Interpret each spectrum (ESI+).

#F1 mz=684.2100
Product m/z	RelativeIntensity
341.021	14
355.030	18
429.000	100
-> Reads as siloxane background ion. This scan alone may not settle the call. (p = 0.93). Eluted at 67.0 min.

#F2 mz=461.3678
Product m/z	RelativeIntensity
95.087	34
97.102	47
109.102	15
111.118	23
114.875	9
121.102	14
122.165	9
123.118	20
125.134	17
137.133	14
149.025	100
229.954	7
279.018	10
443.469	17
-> Ion C29H49O4+, likely [M+H]+ of C29H48O4; structure open. Likely class: Benzene and substituted derivatives. (p = 0.84). Eluted at 67.1 min.
Fragment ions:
- 95.087 = C7H11+
- 97.102 = C7H13+
- 109.102 = C8H13+
- 111.118 = C8H15+
- 121.102 = C9H13+
- 123.118 = C9H15+
- 125.134 = C9H17+
- 137.133 = C10H17+
- 149.025 = C8H5O3+
Chance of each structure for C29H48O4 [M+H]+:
- 1-O-decyl 2-O-undecyl benzene-1,2-dicarboxylate, CCCCCCCCCCCOC(=O)c1ccccc1C(=O)OCCCCCCCCCC 19%
- 2-henicosoxycarbonylbenzoic acid, CCCCCCCCCCCCCCCCCCCCCOC(=O)c1ccccc1C(=O)O 7%
- 1-O-decyl 2-O-(9-methyldecyl) benzene-1,2-dicarboxylate, CCCCCCCCCCOC(=O)c1ccccc1C(=O)OCCCCCCCCC(C)C 3%
- not listed 71%

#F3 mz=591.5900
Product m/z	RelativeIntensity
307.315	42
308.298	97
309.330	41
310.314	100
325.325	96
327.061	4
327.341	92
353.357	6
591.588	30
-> Tentatively N-[2-[[(Z)-octadec-9-enoyl]amino]ethyl]octadecanamide, CCCCCCCCC=CCCCCCCCC(=O)NCCNC(=O)CCCCCCCCCCCCCCCCC or a related isomer (C38H74N2O2, [M+H]+). Likely class: Fatty Acyls. (p = 0.63). Eluted at 67.1 min.
Fragment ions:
- 307.315 = C20H39N2+
- 308.298 = C20H38NO+
- 309.330 = C20H41N2+
- 310.314 = C20H40NO+
- 325.325 = C20H41N2O+
- 327.341 = C20H43N2O+
- 353.357 = C22H45N2O+
- 591.588 = precursor
Chance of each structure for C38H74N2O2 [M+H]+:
- N-[2-[[(Z)-octadec-9-enoyl]amino]ethyl]octadecanamide, CCCCCCCCC=CCCCCCCCC(=O)NCCNC(=O)CCCCCCCCCCCCCCCCC 63%
- not listed 37%

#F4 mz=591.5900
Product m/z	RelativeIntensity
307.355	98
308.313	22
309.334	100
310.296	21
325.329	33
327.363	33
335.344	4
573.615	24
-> Ion formula C38H75N2O2+; adduct and structure open. This scan alone may not settle the call. Some main peaks are unassigned, so the spectrum may be mixed. Eluted at 67.1 min.

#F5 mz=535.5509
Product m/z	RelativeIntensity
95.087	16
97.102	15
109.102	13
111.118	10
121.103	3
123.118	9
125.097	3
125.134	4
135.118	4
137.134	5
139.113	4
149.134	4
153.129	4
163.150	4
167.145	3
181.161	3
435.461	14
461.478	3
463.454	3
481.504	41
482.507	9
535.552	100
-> Reads as inorganic or metal-containing ion. This scan alone may not settle the call. (p = 0.60). Eluted at 67.2 min.

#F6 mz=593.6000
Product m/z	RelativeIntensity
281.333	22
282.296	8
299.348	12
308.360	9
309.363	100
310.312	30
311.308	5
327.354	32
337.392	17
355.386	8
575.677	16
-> Ion formula C38H77N2O2+; adduct and structure open. This scan alone may not settle the call. Some main peaks are unassigned, so the spectrum may be mixed. Eluted at 67.3 min.

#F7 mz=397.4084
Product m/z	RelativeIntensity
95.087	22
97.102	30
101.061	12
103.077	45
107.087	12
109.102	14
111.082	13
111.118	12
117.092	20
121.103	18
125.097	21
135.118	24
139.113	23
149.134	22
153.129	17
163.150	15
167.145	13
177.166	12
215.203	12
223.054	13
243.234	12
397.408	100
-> Ion C26H53O2+, likely [M+H]+ of C26H52O2; structure open. Likely class: Fatty Acyls. (p = 0.85). Eluted at 67.3 min.
Fragment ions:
- 95.087 = C7H11+
- 97.102 = C7H13+
- 101.061 = C5H9O2+
- 103.077 = C5H11O2+
- 107.087 = C8H11+
- 109.102 = C8H13+
- 111.082 = C7H11O+
- 111.118 = C8H15+
- 117.092 = C6H13O2+
- 121.103 = C9H13+
- 125.097 = C8H13O+
- 135.118 = C10H15+
- 139.113 = C9H15O+
- 149.134 = C11H17+
- 153.129 = C10H17O+
- 163.150 = C12H19+
- 167.145 = C11H19O+
- 177.166 = C13H21+
- 215.203 = C13H27O2+ (C13H26 lost)
- 243.234 = C15H31O2+ (C11H22 lost)
- 397.408 = precursor
Chance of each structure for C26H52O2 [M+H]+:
- Methyl pentacosanoate, CCCCCCCCCCCCCCCCCCCCCCCCC(=O)OC 11%
- Ethyl tetracosanoate, CCCCCCCCCCCCCCCCCCCCCCCC(=O)OCC 4%
- octyl octadecanoate, CCCCCCCCCCCCCCCCCC(=O)OCCCCCCCC 3%
- not listed 82%

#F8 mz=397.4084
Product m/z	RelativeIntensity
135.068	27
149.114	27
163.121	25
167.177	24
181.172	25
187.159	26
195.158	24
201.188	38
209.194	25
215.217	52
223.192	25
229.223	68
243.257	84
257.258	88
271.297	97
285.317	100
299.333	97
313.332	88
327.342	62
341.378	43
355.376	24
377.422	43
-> Best ion formula, uncertain: C26H53O2+. This scan alone may not settle the call. Some main peaks are unassigned, so the spectrum may be mixed. Eluted at 67.3 min.

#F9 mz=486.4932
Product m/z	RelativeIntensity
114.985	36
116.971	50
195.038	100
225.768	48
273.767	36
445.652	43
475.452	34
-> Best ion formula, uncertain: C30H64NO3+. This scan alone may not settle the call. Eluted at 67.4 min.

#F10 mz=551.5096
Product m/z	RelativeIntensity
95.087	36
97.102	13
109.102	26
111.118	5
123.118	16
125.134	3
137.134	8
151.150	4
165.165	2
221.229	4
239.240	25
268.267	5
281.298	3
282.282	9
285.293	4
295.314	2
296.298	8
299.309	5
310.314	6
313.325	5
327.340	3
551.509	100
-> Ion formula C35H67O4+; adduct and structure open. Likely class: Glycerolipids. (p = 1.00). Eluted at 67.4 min.
Fragment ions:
- 95.087 = C7H11+
- 97.102 = C7H13+
- 109.102 = C8H13+
- 111.118 = C8H15+
- 123.118 = C9H15+
- 125.134 = C9H17+
- 137.134 = C10H17+
- 151.150 = C11H19+
- 165.165 = C12H21+
- 221.229 = C16H29+
- 239.240 = C16H31O+
- 551.509 = precursor

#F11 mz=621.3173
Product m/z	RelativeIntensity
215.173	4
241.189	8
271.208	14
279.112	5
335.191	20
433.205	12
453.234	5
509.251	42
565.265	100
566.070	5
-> Ion formula C33H51O7P2+; adduct and structure open. This scan alone may not settle the call. Eluted at 67.6 min.

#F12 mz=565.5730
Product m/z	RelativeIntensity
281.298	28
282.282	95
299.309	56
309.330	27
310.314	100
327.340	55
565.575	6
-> Likely N-[2-(hexadecanoylamino)ethyl]octadecanamide, CCCCCCCCCCCCCCCCCC(=O)NCCNC(=O)CCCCCCCCCCCCCCC or a close isomer (C36H72N2O2, [M+H]+). Likely class: Fatty Acyls. (p = 0.73). Eluted at 67.6 min.
Fragment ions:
- 281.298 = C18H37N2+
- 282.282 = C18H36NO+
- 299.309 = C18H39N2O+
- 309.330 = C20H41N2+
- 310.314 = C20H40NO+
- 327.340 = C20H43N2O+
- 565.575 = precursor
Chance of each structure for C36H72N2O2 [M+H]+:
- N-[2-(hexadecanoylamino)ethyl]octadecanamide, CCCCCCCCCCCCCCCCCC(=O)NCCNC(=O)CCCCCCCCCCCCCCC 73%
- not listed 27%

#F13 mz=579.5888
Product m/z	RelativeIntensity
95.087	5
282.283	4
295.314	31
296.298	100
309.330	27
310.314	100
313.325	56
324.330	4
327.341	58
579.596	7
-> Tentatively N-[2-(heptadecanoylamino)ethyl]octadecanamide, CCCCCCCCCCCCCCCCCC(=O)NCCNC(=O)CCCCCCCCCCCCCCCC or a related isomer (C37H74N2O2, [M+H]+). Likely class: Fatty Acyls. (p = 0.66). Eluted at 67.6 min.
Fragment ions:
- 95.087 = C7H11+
- 282.283 = C18H36NO+
- 295.314 = C19H39N2+
- 296.298 = C19H38NO+
- 309.330 = C20H41N2+
- 310.314 = C20H40NO+
- 313.325 = C19H41N2O+
- 324.330 = C21H42NO+
- 327.341 = C20H43N2O+
Chance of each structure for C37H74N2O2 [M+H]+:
- N-[2-(heptadecanoylamino)ethyl]octadecanamide, CCCCCCCCCCCCCCCCCC(=O)NCCNC(=O)CCCCCCCCCCCCCCCC 66%
- not listed 34%

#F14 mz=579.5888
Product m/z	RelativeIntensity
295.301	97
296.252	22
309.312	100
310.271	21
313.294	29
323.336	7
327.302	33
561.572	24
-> Best ion formula, uncertain: C37H75N2O2+. This scan alone may not settle the call. (p = 0.72). Eluted at 67.6 min.
Fragment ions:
- 295.301 = C20H39O+
- 313.294 = C23H37+
- 323.336 = C22H43O+
- 327.302 = C19H39N2O2+
- 561.572 = C37H73N2O+ (H2O lost)
Chance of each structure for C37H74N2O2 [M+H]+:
- N-[(octadecanoylamino)methyl]octadecanamide, CCCCCCCCCCCCCCCCCC(=O)NCNC(=O)CCCCCCCCCCCCCCCCC 12%
- not listed 88%

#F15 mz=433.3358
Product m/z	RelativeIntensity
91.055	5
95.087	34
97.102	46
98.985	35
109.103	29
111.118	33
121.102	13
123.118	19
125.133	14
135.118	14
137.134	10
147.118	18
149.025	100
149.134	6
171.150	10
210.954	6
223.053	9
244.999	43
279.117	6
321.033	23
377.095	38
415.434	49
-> Best ion formula, uncertain: C27H45O4+. (p = 0.51). Eluted at 67.9 min.
Fragment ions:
- 91.055 = C7H7+
- 95.087 = C7H11+
- 97.102 = C7H13+
- 109.103 = C8H13+
- 111.118 = C8H15+
- 121.102 = C9H13+
- 123.118 = C9H15+
- 125.133 = C9H17+
- 135.118 = C10H15+
- 137.134 = C10H17+
- 147.118 = C11H15+
- 149.025 = C8H5O3+
- 149.134 = C11H17+

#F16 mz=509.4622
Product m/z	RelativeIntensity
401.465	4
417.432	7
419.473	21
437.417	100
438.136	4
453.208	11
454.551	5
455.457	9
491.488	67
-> Best ion formula, uncertain: C32H61O4+. This scan alone may not settle the call. (p = 0.90). Eluted at 68.0 min.
Fragment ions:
- 437.417 = C32H53+ (H8O4 lost)

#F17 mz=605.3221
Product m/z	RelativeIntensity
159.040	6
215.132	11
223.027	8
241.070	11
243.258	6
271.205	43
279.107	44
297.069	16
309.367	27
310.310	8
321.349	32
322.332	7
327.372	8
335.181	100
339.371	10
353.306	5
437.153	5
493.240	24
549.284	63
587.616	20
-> Ion formula C33H51O6P2+; adduct and structure open. This scan alone may not settle the call. Eluted at 68.1 min.

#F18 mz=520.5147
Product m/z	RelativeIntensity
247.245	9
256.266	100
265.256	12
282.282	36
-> Tentatively N-hexadecanoyloctadec-9-enamide, CCCCCCCCC=CCCCCCCCC(=O)NC(=O)CCCCCCCCCCCCCCC or a related isomer (C34H65NO2, [M+H]+). Likely class: Fatty Acyls. (p = 0.61). Eluted at 68.2 min.
Fragment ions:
- 247.245 = C18H31+
- 256.266 = C16H34NO+
- 265.256 = C18H33O+
- 282.282 = C18H36NO+
Chance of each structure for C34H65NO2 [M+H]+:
- N-hexadecanoyloctadec-9-enamide, CCCCCCCCC=CCCCCCCCC(=O)NC(=O)CCCCCCCCCCCCCCC 61%
- not listed 39%

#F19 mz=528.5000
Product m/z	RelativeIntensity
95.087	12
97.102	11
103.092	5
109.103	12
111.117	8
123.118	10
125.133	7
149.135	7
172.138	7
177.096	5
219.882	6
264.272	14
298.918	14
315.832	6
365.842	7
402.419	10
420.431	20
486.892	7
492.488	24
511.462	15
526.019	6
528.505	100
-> Best ion formula, uncertain: C32H66NO4+. Eluted at 68.2 min.

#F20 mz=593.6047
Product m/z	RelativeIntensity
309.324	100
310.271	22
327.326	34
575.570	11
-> Ion formula C38H77N2O2+; adduct and structure open. This scan alone may not settle the call. Eluted at 68.3 min.

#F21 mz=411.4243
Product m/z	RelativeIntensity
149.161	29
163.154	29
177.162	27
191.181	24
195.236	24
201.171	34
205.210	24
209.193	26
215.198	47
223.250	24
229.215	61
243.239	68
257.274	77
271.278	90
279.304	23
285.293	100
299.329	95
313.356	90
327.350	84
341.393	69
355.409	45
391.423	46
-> Best ion formula, uncertain: C27H55O2+. This scan alone may not settle the call. Some main peaks are unassigned, so the spectrum may be mixed. Eluted at 68.4 min.

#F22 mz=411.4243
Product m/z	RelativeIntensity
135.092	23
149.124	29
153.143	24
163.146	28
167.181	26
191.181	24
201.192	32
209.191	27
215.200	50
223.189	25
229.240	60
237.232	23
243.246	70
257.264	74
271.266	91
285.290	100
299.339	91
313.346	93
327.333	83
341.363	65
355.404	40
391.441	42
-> Best ion formula, uncertain: C27H55O2+. This scan alone may not settle the call. Some main peaks are unassigned, so the spectrum may be mixed. Eluted at 68.4 min.

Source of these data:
Sample origin: Mus musculus
Mass spectrometer: LTQ Orbitrap Velos
Preparation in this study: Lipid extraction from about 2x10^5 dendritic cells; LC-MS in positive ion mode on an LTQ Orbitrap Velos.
Treatment: untreated
Material: dendritic cells
Time: 0 h
Method: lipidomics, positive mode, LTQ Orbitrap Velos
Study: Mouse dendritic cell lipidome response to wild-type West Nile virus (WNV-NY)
